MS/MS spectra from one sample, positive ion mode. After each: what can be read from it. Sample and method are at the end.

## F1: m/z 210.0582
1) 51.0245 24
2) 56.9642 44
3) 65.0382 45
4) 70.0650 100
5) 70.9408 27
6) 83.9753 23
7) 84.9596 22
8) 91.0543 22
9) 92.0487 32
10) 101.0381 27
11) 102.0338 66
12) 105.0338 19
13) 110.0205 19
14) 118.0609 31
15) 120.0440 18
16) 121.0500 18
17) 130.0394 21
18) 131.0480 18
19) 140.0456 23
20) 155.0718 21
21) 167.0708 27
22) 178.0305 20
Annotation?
Likely formula C10H11NO2S ([M+H]+, ion C10H12NO2S+). Much of the strong signal is not assigned to this ion. Retention time: 5.4 min.

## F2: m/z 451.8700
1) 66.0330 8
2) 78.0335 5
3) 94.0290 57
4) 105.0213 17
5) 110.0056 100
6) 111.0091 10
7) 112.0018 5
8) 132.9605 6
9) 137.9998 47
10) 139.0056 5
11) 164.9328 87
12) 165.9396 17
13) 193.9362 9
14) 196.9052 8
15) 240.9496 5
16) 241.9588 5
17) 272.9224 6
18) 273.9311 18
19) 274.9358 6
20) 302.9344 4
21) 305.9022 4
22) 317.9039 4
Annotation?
Small ions: 94.0290 C5H4NO+, 78.0335 C5H4N+, 66.0330 C4H4N+. Formula: undetermined. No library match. Retention time: 5.8 min.

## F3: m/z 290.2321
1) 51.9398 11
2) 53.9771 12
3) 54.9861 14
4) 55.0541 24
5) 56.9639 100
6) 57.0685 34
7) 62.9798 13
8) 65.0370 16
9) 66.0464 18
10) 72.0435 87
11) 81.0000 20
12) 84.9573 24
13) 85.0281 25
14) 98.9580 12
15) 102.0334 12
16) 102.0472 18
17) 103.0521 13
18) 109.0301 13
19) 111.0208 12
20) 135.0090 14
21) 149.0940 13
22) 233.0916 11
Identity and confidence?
Small ions: 85.0281 C4H5O2+, 72.0435 C3H6NO+, 55.0541 C4H7+. Formula: undetermined. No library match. Retention time: 7.4 min.

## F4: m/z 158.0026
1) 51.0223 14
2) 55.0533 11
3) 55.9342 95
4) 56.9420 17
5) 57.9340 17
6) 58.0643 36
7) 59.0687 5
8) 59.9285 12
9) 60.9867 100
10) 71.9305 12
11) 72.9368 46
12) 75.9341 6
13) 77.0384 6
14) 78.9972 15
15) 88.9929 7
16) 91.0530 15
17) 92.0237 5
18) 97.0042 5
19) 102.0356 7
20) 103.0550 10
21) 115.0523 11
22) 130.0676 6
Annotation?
Reads as inorganic or metal-containing ion. Confidence 0.80. Retention time: 8.7 min.

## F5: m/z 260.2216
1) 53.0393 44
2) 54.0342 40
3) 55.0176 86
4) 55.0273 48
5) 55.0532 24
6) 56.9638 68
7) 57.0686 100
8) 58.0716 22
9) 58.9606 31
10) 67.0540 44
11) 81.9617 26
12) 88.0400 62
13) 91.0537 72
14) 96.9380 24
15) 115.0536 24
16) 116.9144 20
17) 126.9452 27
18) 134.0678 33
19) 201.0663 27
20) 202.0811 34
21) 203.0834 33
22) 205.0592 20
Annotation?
Small ions: 55.0176 C3H3O+, 54.0342 C3H4N+. Formula: undetermined. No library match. Retention time: 8.9 min.

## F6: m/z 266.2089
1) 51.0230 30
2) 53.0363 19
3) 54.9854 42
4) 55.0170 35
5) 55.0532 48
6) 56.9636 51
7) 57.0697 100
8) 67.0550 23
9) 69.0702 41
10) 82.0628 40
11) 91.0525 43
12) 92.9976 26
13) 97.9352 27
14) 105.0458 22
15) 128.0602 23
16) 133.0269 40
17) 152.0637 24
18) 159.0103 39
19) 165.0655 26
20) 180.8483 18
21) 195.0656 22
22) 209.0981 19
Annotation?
The ion is C14H29NNaO2+. Another ion of the same compound would help confirm this. Retention time: 9.2 min.

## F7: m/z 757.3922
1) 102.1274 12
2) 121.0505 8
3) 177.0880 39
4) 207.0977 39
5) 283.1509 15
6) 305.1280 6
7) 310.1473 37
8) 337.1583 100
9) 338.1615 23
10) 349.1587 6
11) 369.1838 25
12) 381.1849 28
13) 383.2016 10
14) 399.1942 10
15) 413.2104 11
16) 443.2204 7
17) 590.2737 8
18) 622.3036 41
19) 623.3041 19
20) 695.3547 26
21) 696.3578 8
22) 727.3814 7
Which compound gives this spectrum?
Small ions: 102.1274 C6H16N+. Formula: undetermined. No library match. Retention time: 9.7 min.

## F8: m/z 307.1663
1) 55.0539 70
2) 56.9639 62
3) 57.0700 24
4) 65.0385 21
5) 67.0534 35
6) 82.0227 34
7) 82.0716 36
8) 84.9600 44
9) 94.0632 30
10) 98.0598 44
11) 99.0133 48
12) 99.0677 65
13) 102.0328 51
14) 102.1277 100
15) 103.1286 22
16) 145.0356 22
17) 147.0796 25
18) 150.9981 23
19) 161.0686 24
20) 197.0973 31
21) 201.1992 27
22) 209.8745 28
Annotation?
Small ions: 102.1277 C6H16N+, 98.0598 C5H8NO+, 67.0534 C5H7+, 65.0385 C5H5+, 57.0700 C4H9+, 55.0539 C4H7+. Formula: undetermined. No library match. Retention time: 10.5 min.

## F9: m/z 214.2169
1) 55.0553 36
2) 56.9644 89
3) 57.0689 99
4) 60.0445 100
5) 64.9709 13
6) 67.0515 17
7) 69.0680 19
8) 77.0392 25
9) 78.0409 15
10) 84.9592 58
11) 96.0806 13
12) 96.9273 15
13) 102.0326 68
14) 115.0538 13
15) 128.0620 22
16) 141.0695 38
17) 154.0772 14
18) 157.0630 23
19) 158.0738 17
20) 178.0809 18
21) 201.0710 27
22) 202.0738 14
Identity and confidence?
Best ion formula, uncertain: C13H28NO+. Much of the strong signal is not assigned to this ion. Retention time: 10.5 min.

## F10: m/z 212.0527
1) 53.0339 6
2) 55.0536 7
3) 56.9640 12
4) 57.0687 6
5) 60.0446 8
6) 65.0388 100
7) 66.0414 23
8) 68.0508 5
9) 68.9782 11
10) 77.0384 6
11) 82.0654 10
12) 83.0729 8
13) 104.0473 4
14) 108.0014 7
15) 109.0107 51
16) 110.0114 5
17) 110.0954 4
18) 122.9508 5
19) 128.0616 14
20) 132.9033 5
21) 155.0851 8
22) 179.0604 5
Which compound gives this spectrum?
Best ion formula, uncertain: C13H10NS+. The call may need more than this one scan. Confidence 0.83. Retention time: 10.9 min.
Peak assignments: 128.0616 C10H8+•; 109.0107 C6H5S+ loss of C7H5N; 77.0384 C6H5+ loss of C7H5NS; 65.0388 C5H5+ loss of C8H5NS

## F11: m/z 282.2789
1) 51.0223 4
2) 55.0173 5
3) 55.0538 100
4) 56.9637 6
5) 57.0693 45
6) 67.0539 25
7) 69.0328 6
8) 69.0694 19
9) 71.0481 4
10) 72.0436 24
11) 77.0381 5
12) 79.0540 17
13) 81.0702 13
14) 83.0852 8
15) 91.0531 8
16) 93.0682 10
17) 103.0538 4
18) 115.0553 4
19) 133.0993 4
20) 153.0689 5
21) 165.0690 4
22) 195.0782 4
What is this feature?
Likely formula C18H35NO ([M+H]+, ion C18H36NO+). Class: Fatty Acyls. Confidence 0.90. Retention time: 15.0 min.
Peak assignments: 91.0531 C7H7+ loss of C11H29NO; 83.0852 C6H11+ loss of C12H25NO; 81.0702 C6H9+; 79.0540 C6H7+; 77.0381 C6H5+; 72.0436 C3H6NO+; 71.0481 C4H7O+; 69.0694 C5H9+; 69.0328 C4H5O+; 67.0539 C5H7+; 57.0693 C4H9+; 55.0538 C4H7+; 55.0173 C3H3O+

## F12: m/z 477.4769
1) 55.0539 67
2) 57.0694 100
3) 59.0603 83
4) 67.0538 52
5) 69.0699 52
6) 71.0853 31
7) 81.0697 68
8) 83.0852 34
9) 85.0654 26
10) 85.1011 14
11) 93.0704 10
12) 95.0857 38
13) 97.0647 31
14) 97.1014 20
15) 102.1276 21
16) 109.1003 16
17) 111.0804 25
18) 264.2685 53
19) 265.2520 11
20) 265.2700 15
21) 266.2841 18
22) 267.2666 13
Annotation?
Tentative formulas, best first: C31H61N2O+ (score 0.64, explains 97%). If right, neutral C31H60N2O, [M+H]+. Under C31H61N2O+: fragments: 267.2666 C18H35O+, 266.2841 C18H36N+, 265.2520 C18H33O+, 264.2685 C18H34N+, 111.0804 C7H11O+, 109.1003 C8H13+, 102.1276 C6H16N+, 97.1014 C7H13+, 97.0647 C6H9O+, 95.0857 C7H11+, 93.0704 C7H9+, 85.1011 C6H13+, 85.0654 C5H9O+, 83.0852 C6H11+, 81.0697 C6H9+, 71.0853 C5H11+, 69.0699 C5H9+, 67.0538 C5H7+, 59.0603 C2H7N2+, 57.0694 C4H9+, 55.0539 C4H7+. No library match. Retention time: 15.2 min.

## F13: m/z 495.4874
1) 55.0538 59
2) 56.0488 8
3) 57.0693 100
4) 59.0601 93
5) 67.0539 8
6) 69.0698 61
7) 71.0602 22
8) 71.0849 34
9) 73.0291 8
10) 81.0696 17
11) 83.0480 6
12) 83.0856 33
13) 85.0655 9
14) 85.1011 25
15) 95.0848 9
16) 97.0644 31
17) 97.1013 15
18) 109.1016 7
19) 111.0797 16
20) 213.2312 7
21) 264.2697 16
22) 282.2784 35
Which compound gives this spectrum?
Small ions: 109.1016 C8H13+, 97.1013 C7H13+, 95.0848 C7H11+, 85.1011 C6H13+, 83.0856 C6H11+, 81.0696 C6H9+, 71.0849 C5H11+, 71.0602 C3H7N2+, 69.0698 C5H9+, 67.0539 C5H7+, 59.0601 C2H7N2+, 57.0693 C4H9+, 56.0488 C3H6N+, 55.0538 C4H7+. Tentative formulas, best first: C31H63N2O2+ (score 0.45, explains 90%). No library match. Retention time: 15.2 min.

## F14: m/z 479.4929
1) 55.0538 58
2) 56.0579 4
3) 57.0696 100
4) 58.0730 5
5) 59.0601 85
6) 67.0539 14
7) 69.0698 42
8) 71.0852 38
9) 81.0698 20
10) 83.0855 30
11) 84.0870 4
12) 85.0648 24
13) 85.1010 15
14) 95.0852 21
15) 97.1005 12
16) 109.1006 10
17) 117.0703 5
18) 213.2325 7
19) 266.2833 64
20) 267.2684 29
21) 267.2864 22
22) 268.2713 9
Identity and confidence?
Best ion formula, uncertain: C31H63N2O+. Confidence 0.81. Retention time: 15.8 min.
Peak assignments: 267.2684 C18H35O+; 266.2833 C18H36N+; 213.2325 C13H29N2+; 117.0703 C9H9+; 109.1006 C8H13+; 97.1005 C7H13+; 95.0852 C7H11+; 85.1010 C6H13+; 85.0648 C5H9O+; 83.0855 C6H11+; 81.0698 C6H9+; 71.0852 C5H11+; 69.0698 C5H9+; 67.0539 C5H7+; 59.0601 C2H7N2+; 57.0696 C4H9+; 55.0538 C4H7+

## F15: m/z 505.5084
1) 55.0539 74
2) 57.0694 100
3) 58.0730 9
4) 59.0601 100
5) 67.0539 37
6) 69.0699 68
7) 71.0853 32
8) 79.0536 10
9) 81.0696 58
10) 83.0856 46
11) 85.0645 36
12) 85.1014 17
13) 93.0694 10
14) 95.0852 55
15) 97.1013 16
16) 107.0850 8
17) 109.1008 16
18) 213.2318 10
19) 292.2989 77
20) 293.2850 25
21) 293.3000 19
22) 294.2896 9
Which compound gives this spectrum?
Tentative formulas, best first: C33H65N2O+ (score 0.55, explains 90%). If right, neutral C33H64N2O, [M+H]+. Under C33H65N2O+: peaks explained: 292.2989 C20H38N+, 213.2318 C13H29N2+, 109.1008 C8H13+, 107.0850 C8H11+, 97.1013 C7H13+, 95.0852 C7H11+, 93.0694 C7H9+, 85.1014 C6H13+, 85.0645 C5H9O+, 83.0856 C6H11+, 81.0696 C6H9+, 79.0536 C6H7+, 71.0853 C5H11+, 69.0699 C5H9+, 67.0539 C5H7+, 59.0601 C2H7N2+, 57.0694 C4H9+, 55.0539 C4H7+. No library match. Retention time: 16.0 min.

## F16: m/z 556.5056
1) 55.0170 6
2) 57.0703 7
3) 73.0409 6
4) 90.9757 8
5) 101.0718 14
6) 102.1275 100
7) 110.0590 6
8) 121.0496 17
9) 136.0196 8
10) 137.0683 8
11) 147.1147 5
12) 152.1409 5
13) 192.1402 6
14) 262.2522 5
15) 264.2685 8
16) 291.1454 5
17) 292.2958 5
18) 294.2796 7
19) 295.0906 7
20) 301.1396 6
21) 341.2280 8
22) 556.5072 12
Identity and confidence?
Small ions: 102.1275 C6H16N+, 57.0703 C4H9+, 55.0170 C3H3O+. Formula: undetermined. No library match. Retention time: 18.4 min.

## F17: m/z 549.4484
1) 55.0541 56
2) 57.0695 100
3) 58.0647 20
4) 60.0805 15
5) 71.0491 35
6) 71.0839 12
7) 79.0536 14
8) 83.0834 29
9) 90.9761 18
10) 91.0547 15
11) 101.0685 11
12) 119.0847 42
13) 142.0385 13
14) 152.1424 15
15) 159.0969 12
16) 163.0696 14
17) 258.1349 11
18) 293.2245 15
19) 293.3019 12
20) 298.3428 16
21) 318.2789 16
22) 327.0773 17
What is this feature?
Small ions: 152.1424 C10H18N+, 119.0847 C9H11+, 91.0547 C7H7+, 79.0536 C6H7+, 71.0491 C4H7O+, 60.0805 C3H10N+, 58.0647 C3H8N+, 57.0695 C4H9+, 55.0541 C4H7+. Often a marker: 91.0547 (benzyl or tropylium); isomers are possible. Formula: undetermined. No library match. Retention time: 18.8 min.

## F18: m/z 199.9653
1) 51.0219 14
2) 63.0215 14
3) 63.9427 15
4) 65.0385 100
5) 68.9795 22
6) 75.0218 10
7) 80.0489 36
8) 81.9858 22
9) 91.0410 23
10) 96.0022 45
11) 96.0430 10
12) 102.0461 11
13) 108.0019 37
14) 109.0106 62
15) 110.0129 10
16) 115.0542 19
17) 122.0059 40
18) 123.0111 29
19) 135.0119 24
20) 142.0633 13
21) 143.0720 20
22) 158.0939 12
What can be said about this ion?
Likely formula C7H5NS3 ([M+H]+, ion C7H6NS3+). Confidence 0.80. Retention time: 18.9 min.
Peak assignments: 122.0059 C6H4NS+ loss of CH2S2; 109.0106 C6H5S+ loss of CHNS2; 108.0019 C6H4S+•; 96.0022 C5H4S+•; 91.0410 C6H5N+•; 68.9795 C3HS+ loss of C4H5NS2; 65.0385 C5H5+ loss of C2HNS3; 51.0219 C4H3+ loss of C3H3NS3
Candidates for C7H5NS3 [M+H]+, with the chance of each: 0.49 2-(disulfanyl)-1,3-benzothiazole, SSc1nc2ccccc2s1; 0.51 other

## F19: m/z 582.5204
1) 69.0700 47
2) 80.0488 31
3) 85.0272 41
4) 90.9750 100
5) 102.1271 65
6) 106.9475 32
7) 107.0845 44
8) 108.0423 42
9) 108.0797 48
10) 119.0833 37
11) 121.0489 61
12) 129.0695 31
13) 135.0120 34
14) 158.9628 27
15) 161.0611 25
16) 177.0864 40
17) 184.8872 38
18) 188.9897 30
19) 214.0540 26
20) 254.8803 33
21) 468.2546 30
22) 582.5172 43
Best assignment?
Small ions: 129.0695 C10H9+, 102.1271 C6H16N+, 80.0488 C5H6N+, 69.0700 C5H9+. Formula: undetermined. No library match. Retention time: 18.9 min.

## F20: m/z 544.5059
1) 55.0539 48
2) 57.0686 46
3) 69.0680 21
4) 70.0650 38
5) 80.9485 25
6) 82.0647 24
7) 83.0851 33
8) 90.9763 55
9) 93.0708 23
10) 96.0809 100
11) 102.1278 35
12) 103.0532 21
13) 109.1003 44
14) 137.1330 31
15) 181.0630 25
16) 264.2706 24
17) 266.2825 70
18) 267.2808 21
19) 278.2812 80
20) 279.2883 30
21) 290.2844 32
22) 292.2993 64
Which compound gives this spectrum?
Small ions: 109.1003 C8H13+, 102.1278 C6H16N+, 96.0809 C6H10N+, 83.0851 C6H11+, 82.0647 C5H8N+, 70.0650 C4H8N+, 55.0539 C4H7+. Often a marker: 70.0650 (proline immonium); isomers are possible. Formula: undetermined. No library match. Retention time: 19.6 min.

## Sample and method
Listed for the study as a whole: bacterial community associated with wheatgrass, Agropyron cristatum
Instrument: Agilent iFunnel 6550 Q-ToF LC/MS System
Study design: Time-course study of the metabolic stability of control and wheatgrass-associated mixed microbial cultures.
Run details: material: mixed microbial culture
Data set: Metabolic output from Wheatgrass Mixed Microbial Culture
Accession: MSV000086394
